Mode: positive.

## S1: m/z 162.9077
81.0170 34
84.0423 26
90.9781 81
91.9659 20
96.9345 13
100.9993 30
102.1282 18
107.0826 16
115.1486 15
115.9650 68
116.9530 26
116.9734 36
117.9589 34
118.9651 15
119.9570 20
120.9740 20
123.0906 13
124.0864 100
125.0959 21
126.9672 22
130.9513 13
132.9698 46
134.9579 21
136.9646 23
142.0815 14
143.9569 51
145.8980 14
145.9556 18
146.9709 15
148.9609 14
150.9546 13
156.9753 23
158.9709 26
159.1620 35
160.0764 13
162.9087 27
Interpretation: No formula scored well. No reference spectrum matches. RT 1038 s.

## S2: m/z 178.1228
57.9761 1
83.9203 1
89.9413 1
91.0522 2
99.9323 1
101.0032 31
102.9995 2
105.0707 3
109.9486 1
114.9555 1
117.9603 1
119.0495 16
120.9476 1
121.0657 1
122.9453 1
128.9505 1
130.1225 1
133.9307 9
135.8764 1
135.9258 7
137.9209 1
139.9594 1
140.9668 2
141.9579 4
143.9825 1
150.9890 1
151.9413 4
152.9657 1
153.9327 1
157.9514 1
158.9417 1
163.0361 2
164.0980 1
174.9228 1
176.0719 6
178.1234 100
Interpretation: Tentative composition C11H16NO+. A better scan would help confirm this. RT 841 s.

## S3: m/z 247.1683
116.9745 2
124.0871 100 C6H10N3+
125.0900 12
139.9885 3
141.9579 4
142.9650 3
148.0876 2
153.9592 6
155.9726 4
159.9678 2
161.9708 3
162.9479 2
163.9618 2
165.1158 3
174.8996 2
178.9603 2
179.9776 2
189.1143 3
190.8746 3
200.8738 1
202.8736 1
202.9767 2
206.1386 5
207.1418 2
208.8834 3
218.8647 2
220.9081 1
222.8652 1
225.8882 2
226.8918 6
226.9190 1
230.8899 3
232.8582 2
236.8791 1
243.2903 3
247.1667 15 precursor
Interpretation: Tentative composition C12H19N6+. This spectrum alone may not be enough to confirm it. RT 1192 s.

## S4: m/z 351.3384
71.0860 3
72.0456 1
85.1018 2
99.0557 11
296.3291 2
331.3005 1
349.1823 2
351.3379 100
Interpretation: Ranked ion formulas (unconfirmed): C22H43N2O+, score 0.63. The first would be C22H42N2O as [M+H]+. If C22H43N2O+: fragments: 99.0557 C4H7N2O+, 85.1018 C6H13+, 71.0860 C5H11+. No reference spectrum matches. RT 996 s.

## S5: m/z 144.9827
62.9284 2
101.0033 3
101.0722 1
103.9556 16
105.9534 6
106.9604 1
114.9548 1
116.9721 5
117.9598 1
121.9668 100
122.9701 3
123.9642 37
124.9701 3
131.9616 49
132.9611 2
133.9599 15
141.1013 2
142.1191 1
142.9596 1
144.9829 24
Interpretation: Reads as inorganic or metal-containing ion. RT 963 s.

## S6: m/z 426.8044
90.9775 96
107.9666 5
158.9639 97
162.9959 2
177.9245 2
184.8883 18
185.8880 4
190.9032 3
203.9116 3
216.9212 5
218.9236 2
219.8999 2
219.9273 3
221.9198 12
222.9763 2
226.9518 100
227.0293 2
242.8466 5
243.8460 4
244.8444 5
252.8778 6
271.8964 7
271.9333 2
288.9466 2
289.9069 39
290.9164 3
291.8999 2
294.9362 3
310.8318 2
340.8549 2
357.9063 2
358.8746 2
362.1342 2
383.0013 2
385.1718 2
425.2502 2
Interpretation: Reads as inorganic or metal-containing ion. RT 1191 s.

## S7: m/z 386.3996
80.9485 6
85.0653 16 C5H9O+
109.0998 3
143.9570 2
149.0273 2
162.9037 3
162.9964 2
184.8883 2
190.9000 2
282.3151 50 C19H40N+
283.3201 9
284.3311 83 C19H42N+
285.3324 19
286.3412 2
287.1266 2
296.3321 2
300.3266 55 C19H42NO+
301.3314 12
302.3222 1
315.8239 2
337.1212 2
338.3758 2
339.3753 2
368.3887 91 C24H50NO+
368.4494 2
369.3907 34
369.4465 2
370.3895 4
382.4045 18
383.2728 10
383.3203 4
383.4037 9
384.2772 7
384.3295 3
384.4056 3
386.3982 100 precursor
Interpretation: Tentative composition C24H52NO2+. RT 1043 s.

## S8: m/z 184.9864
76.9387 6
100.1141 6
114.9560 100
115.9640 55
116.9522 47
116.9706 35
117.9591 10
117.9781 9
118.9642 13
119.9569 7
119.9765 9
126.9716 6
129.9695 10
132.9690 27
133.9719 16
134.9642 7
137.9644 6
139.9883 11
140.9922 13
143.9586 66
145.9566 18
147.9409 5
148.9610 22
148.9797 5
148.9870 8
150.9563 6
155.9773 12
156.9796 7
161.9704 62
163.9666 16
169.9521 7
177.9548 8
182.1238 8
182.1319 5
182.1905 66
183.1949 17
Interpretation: Reads as inorganic or metal-containing ion. RT 1034 s.

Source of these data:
Mass spectrometer: Maxis II HD Bruker q-TOF
Sample: material: NIH natural products library plate 15; method: filtering window 8 Da
Project: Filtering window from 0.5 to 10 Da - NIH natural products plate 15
Keywords: Spectral libraries, Filtering windows, NIH
Accession: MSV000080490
